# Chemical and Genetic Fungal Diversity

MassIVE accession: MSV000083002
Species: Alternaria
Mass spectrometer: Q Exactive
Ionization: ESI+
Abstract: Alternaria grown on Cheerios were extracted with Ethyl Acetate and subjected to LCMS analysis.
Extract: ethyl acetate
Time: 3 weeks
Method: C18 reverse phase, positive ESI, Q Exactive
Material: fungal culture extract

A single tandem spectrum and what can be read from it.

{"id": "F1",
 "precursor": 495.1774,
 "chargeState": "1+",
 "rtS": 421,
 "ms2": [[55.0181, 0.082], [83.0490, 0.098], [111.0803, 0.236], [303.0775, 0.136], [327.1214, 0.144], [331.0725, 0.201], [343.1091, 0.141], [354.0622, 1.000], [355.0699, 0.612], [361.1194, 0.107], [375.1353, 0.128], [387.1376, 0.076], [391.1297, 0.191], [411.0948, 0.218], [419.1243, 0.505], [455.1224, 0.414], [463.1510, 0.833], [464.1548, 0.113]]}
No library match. No formula scored well. Precursor loses CH4O to 463.1510. Small ions: 111.0803 C7H11O+, 83.0490 C5H7O+, 55.0181 C3H3O+.
